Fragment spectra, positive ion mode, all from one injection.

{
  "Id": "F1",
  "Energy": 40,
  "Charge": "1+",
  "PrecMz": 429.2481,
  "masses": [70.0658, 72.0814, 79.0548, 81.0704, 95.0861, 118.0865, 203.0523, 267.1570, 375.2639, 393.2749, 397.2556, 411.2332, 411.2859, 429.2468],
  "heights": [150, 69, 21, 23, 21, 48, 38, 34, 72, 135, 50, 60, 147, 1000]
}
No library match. No confident formula. Fragments with one fitting formula: 118.0865 C5H12NO2+, 95.0861 C7H11+, 81.0704 C6H9+, 79.0548 C6H7+, 72.0814 C4H10N+, 70.0658 C4H8N+. Possible markers: 70.0658 (proline immonium). The spectrum may be mixed. Eluted at 5.8 min.

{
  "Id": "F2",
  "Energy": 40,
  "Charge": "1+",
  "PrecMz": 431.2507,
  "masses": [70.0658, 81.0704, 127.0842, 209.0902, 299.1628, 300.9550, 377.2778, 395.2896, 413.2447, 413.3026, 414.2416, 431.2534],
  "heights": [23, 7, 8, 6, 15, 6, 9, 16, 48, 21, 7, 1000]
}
Best ion formula, uncertain: C22H36N2NaO5+. Another ion of the same compound would help confirm this. Eluted at 5.8 min.

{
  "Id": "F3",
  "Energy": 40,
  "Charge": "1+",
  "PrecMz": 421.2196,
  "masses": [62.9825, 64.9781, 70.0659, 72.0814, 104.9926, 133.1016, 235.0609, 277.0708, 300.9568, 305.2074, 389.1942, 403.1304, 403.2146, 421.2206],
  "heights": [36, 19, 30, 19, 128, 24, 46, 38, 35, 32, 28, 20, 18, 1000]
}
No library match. No confident formula. Fragments with one fitting formula: 133.1016 C10H13+, 72.0814 C4H10N+, 70.0659 C4H8N+. Possible markers: 70.0659 (proline immonium). The spectrum may be mixed. Eluted at 5.8 min.

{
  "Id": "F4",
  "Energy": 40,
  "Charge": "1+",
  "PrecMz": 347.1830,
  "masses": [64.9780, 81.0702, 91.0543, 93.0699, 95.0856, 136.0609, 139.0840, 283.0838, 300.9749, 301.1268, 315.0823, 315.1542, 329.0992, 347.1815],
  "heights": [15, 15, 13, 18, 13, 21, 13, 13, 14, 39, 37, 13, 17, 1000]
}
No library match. No confident formula. Fragments with one fitting formula: 95.0856 C7H11+, 93.0699 C7H9+, 91.0543 C7H7+, 81.0702 C6H9+. Possible markers: 91.0543 (benzyl or tropylium). Eluted at 5.8 min.

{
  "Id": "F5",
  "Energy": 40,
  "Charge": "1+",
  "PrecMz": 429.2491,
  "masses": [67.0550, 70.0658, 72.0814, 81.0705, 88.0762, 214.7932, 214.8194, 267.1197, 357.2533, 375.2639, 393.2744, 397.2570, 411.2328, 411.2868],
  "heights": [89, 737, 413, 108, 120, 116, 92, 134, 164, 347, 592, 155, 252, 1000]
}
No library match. No confident formula. Losses from the precursor: HCl to 393.2744. Fragments with one fitting formula: 88.0762 C4H10NO+, 81.0705 C6H9+, 72.0814 C4H10N+, 70.0658 C4H8N+, 67.0550 C5H7+. Possible markers: 70.0658 (proline immonium). The spectrum may be mixed. Eluted at 5.8 min.

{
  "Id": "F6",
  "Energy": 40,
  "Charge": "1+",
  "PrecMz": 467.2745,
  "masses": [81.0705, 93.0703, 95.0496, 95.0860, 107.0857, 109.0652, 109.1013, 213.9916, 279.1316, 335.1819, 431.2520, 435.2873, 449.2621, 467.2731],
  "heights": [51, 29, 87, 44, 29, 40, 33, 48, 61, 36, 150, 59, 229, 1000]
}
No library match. Candidate ion formulas, none certain: C22H40N2NaO7+, score 0.16. Fragments with one fitting formula: 109.1013 C8H13+, 109.0652 C7H9O+, 107.0857 C8H11+, 95.0860 C7H11+, 95.0496 C6H7O+, 93.0703 C7H9+, 81.0705 C6H9+. Eluted at 5.8 min.

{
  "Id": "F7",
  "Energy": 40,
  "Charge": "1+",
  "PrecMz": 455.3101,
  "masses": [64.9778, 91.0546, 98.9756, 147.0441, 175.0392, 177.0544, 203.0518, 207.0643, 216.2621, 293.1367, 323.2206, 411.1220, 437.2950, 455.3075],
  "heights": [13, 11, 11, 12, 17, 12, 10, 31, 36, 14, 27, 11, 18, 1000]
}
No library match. No confident formula. Fragments with one fitting formula: 91.0546 C7H7+. Possible markers: 91.0546 (benzyl or tropylium). The spectrum may be mixed. Eluted at 5.8 min.

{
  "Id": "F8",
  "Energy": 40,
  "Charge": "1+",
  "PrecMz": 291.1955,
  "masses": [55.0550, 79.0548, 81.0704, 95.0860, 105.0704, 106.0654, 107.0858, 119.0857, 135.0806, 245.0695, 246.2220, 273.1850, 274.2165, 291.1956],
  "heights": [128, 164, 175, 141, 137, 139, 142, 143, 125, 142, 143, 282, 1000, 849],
  "assignment": ["C4H7+", "C6H7+", "C6H9+", "C7H11+", "C8H9+", "", "C8H11+", "C9H11+", "C9H11O+", "", "", "C18H25O2+", "", "precursor"]
}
Ion formula C18H27O3+; adduct and structure open. The spectrum may be mixed. Eluted at 5.8 min.

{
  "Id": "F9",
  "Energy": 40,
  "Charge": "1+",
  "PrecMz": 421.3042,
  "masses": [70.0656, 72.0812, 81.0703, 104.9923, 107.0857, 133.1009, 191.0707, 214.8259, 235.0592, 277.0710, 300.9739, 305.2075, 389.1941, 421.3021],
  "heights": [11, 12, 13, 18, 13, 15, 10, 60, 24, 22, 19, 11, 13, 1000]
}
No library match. No confident formula. Fragments with one fitting formula: 133.1009 C10H13+, 107.0857 C8H11+, 81.0703 C6H9+, 72.0812 C4H10N+, 70.0656 C4H8N+. Possible markers: 70.0656 (proline immonium). Eluted at 5.8 min.

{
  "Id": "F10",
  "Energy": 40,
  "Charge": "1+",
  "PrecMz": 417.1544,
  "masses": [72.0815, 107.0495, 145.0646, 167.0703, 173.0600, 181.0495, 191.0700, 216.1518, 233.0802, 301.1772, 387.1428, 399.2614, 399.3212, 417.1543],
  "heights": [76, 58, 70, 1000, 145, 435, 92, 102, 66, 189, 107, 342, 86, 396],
  "assignment": ["", "C7H7O+", "C10H9O+", "C9H11O3+", "C11H9O2+", "C9H9O4+", "C11H11O3+", "C15H20O+•", "", "", "", "", "", "precursor"]
}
Likely formula C22H24O8 ([M+H]+, ion C22H25O8+). The spectrum may be mixed. Eluted at 5.8 min.
Possible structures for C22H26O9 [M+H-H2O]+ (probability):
Ciwujiatone, COc1cc(C(=O)C2COC(c3cc(OC)c(O)c(OC)c3)C2CO)cc(OC)c1O, p=10%
none of these, p=90%

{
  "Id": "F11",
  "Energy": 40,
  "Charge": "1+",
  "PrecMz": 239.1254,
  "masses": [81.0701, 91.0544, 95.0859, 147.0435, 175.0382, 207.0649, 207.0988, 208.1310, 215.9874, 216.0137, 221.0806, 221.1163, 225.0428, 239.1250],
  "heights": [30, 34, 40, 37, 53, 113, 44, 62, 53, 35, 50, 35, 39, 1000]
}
Ion formula C11H20NaO4+; adduct and structure open. Another ion of the same compound would help confirm this. Eluted at 5.8 min.

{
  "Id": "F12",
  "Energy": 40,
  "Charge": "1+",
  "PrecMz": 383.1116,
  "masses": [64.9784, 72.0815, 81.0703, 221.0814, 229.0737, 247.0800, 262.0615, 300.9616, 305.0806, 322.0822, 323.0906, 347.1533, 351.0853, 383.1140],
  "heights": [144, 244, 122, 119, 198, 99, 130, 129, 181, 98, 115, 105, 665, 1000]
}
Best ion formula, uncertain: C21H19O7+. This scan alone may not settle the call. The spectrum may be mixed. Eluted at 5.8 min.

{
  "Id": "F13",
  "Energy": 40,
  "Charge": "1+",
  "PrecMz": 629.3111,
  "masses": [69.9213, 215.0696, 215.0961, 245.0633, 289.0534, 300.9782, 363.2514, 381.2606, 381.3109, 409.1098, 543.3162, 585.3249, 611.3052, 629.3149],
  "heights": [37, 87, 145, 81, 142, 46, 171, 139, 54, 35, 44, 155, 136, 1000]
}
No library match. No confident formula. Losses from the precursor: CO2 to 585.3249. Eluted at 5.8 min.

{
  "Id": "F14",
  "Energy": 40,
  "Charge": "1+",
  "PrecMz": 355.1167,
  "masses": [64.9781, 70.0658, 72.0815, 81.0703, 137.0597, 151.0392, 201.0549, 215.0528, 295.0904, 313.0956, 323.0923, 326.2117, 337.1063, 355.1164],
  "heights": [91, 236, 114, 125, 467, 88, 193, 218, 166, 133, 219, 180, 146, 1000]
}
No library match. Candidate ion formulas, none certain: C12H23N2O8S+, score 0.39. Losses from the precursor: H2O to 337.1063, CH4O to 323.0923. Fragments with one fitting formula: 81.0703 C6H9+, 72.0815 C4H10N+, 70.0658 C4H8N+. Possible markers: 70.0658 (proline immonium). The spectrum may be mixed. Eluted at 5.8 min.

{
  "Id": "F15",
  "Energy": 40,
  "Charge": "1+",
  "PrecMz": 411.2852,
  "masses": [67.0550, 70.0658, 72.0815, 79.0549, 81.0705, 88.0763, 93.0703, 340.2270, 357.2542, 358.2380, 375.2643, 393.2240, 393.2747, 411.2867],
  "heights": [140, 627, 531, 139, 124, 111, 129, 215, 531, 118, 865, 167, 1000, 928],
  "assignment": ["C5H7+", "C4H8N+", "C4H10N+", "C6H7+", "C6H9+", "C4H10NO+", "C7H9+", "C22H30NO2+", "C22H33N2O2+", "C22H32NO3+", "C22H35N2O3+", "", "C22H37N2O4+", "precursor"]
}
Likely formula C22H38N2O5 ([M+H]+, ion C22H39N2O5+). The spectrum may be mixed. Eluted at 5.8 min.

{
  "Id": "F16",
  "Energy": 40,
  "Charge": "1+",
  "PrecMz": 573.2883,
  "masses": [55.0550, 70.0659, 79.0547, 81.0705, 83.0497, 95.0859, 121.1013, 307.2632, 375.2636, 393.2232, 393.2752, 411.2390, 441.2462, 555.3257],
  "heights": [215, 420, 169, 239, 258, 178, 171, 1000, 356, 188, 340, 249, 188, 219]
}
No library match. No confident formula. Losses from the precursor: C5H8O4 to 441.2462. Fragments with one fitting formula: 121.1013 C9H13+, 95.0859 C7H11+, 83.0497 C5H7O+, 81.0705 C6H9+, 79.0547 C6H7+, 70.0659 C4H8N+, 55.0550 C4H7+. Possible markers: 70.0659 (proline immonium). Eluted at 5.8 min.

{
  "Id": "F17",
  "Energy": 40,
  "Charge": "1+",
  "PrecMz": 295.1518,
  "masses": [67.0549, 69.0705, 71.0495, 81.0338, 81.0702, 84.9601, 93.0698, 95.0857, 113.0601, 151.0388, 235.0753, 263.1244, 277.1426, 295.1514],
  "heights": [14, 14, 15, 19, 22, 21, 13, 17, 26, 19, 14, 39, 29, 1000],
  "assignment": ["C5H7+", "C5H9+", "C4H7O+", "C5H5O+", "C6H9+", "", "C7H9+", "C7H11+", "C6H9O2+", "C8H7O3+", "", "", "C14H22NaO4+", "precursor"]
}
Best ion formula, uncertain: C14H24NaO5+. Another ion of the same compound would help confirm this. Eluted at 5.8 min.

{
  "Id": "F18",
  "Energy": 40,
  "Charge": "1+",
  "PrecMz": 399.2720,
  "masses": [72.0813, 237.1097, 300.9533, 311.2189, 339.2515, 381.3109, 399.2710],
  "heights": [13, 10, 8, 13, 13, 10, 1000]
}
Best ion formula, uncertain: C20H40NaO6+. This scan alone may not settle the call. Eluted at 5.8 min.

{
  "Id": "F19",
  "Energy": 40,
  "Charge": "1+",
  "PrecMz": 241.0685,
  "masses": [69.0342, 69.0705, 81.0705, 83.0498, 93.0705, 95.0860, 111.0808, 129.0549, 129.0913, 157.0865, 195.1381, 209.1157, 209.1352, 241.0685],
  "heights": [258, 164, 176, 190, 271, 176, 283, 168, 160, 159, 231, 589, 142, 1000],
  "assignment": ["C4H5O+", "C5H9+", "C6H9+", "C5H7O+", "C7H9+", "C7H11+", "C7H11O+", "C6H9O3+", "C7H13O2+", "C8H13O3+", "", "", "", "precursor"]
}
Likely formula C9H14O6 ([M+Na]+, ion C9H14NaO6+). This scan alone may not settle the call. The spectrum may be mixed. Eluted at 5.8 min.

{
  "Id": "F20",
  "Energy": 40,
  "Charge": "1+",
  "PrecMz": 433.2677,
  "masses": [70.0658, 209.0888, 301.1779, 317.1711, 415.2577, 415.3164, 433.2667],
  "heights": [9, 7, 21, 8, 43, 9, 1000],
  "assignment": ["C4H8N+", "", "", "", "C22H36N2NaO4+", "", "precursor"]
}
Best ion formula, uncertain: C22H38N2NaO5+. Another ion of the same compound would help confirm this. Eluted at 5.8 min.

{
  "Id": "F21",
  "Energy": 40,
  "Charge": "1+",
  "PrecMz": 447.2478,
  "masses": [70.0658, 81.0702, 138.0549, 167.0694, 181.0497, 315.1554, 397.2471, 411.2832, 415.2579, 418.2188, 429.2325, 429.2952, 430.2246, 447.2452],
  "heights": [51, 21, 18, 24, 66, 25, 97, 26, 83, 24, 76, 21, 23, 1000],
  "assignment": ["C4H8N+", "C6H9+", "C7H8NO2+", "", "C9H9O4+", "C14H23N2O6+", "", "", "", "", "", "", "", "precursor"]
}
Best ion formula, uncertain: C22H36N2NaO6+. Another ion of the same compound would help confirm this. Eluted at 5.7 min.

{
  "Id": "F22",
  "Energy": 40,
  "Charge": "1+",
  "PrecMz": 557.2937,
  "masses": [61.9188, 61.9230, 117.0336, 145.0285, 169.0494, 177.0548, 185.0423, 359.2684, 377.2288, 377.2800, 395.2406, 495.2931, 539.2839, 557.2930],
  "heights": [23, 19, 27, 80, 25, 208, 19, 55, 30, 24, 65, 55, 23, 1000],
  "assignment": ["", "", "C8H5O+", "C9H5O2+", "C8H9O4+", "C10H9O3+", "C6H10NaO5+", "", "", "", "C20H36NaO6+", "C25H44NaO8+", "C26H44NaO10+", "precursor"]
}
Likely formula C26H46O11 ([M+Na]+, ion C26H46NaO11+). This scan alone may not settle the call. Eluted at 5.8 min.

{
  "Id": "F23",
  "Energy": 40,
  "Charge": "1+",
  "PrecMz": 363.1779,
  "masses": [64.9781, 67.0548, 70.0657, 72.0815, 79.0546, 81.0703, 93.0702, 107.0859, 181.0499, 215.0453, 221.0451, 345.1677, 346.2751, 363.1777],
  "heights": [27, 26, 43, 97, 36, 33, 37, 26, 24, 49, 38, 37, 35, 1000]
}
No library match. No confident formula. Losses from the precursor: H2O to 345.1677. Fragments with one fitting formula: 107.0859 C8H11+, 93.0702 C7H9+, 81.0703 C6H9+, 79.0546 C6H7+, 72.0815 C4H10N+, 70.0657 C4H8N+, 67.0548 C5H7+. Possible markers: 70.0657 (proline immonium). Eluted at 5.8 min.

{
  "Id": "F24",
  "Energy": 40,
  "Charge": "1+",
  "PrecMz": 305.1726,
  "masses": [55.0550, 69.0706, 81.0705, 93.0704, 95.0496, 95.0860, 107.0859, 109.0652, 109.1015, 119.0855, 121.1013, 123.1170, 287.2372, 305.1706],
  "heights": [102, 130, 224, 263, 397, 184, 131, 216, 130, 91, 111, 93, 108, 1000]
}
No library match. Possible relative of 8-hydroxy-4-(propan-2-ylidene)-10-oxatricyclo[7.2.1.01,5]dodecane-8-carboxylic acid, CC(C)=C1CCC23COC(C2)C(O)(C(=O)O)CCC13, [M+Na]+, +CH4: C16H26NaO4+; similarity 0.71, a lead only. Candidate ion formulas, none certain: C16H26NaO4+, score 0.22. Fragments with one fitting formula: 123.1170 C9H15+, 121.1013 C9H13+, 119.0855 C9H11+, 109.1015 C8H13+, 109.0652 C7H9O+, 107.0859 C8H11+, 95.0860 C7H11+, 95.0496 C6H7O+, 93.0704 C7H9+, 81.0705 C6H9+, 69.0706 C5H9+, 55.0550 C4H7+. The spectrum may be mixed. Eluted at 5.8 min.

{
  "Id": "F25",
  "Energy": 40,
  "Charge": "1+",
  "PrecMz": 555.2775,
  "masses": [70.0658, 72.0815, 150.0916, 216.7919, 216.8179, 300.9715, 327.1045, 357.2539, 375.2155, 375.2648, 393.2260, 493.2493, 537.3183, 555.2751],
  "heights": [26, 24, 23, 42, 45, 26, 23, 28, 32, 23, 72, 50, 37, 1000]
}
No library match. No confident formula. Losses from the precursor: C6H10O5 to 393.2260, C6H12O6 to 375.2155. Fragments with one fitting formula: 150.0916 C9H12NO+, 72.0815 C4H10N+, 70.0658 C4H8N+. Possible markers: 70.0658 (proline immonium). Eluted at 5.8 min.

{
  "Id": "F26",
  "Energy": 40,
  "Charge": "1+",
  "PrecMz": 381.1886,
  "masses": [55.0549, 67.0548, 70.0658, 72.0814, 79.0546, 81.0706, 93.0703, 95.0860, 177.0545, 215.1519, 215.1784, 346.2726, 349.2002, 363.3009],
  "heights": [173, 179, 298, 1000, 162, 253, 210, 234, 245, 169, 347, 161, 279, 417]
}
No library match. No confident formula. Fragments with one fitting formula: 95.0860 C7H11+, 93.0703 C7H9+, 81.0706 C6H9+, 79.0546 C6H7+, 72.0814 C4H10N+, 70.0658 C4H8N+, 67.0548 C5H7+, 55.0549 C4H7+. Possible markers: 70.0658 (proline immonium). The spectrum may be mixed. Eluted at 5.8 min.

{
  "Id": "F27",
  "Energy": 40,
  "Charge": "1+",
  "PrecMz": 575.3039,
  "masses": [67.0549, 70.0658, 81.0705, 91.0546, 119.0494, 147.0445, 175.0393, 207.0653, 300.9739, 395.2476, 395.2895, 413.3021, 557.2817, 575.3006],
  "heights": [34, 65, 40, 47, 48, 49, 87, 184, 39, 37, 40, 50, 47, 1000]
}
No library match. No confident formula. Fragments with one fitting formula: 91.0546 C7H7+, 81.0705 C6H9+, 70.0658 C4H8N+, 67.0549 C5H7+. Possible markers: 91.0546 (benzyl or tropylium), 70.0658 (proline immonium). Eluted at 5.8 min.

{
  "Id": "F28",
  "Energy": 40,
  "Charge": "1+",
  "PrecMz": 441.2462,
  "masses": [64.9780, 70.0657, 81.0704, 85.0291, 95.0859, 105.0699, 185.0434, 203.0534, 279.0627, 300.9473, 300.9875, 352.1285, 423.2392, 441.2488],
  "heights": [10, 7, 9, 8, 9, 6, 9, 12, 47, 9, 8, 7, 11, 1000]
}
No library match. No confident formula. Fragments with one fitting formula: 105.0699 C8H9+, 95.0859 C7H11+, 85.0291 C4H5O2+, 81.0704 C6H9+, 70.0657 C4H8N+. Possible markers: 70.0657 (proline immonium). Eluted at 5.8 min.

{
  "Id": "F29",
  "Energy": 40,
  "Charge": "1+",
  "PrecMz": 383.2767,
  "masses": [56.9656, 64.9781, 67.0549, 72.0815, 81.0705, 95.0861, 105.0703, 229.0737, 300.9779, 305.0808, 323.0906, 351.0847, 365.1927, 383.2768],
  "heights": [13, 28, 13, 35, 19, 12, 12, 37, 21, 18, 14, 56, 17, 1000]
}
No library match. No confident formula. Fragments with one fitting formula: 105.0703 C8H9+, 95.0861 C7H11+, 81.0705 C6H9+, 72.0815 C4H10N+, 67.0549 C5H7+. The spectrum may be mixed. Eluted at 5.8 min.

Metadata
Sample origin: Triticum aestivum
Instrument: Thermo Q Exactive HF-X Orbitrap
Sample metadata: strain: Zhoumai 22; method: positive polarity, C18; material: grain; extract: 80% methanol; cultivar: ZM22; chromatography: Reversed phase; Thermo Hypersil GOLD C18 (100 x 2.1mm, 1.9um)
Title: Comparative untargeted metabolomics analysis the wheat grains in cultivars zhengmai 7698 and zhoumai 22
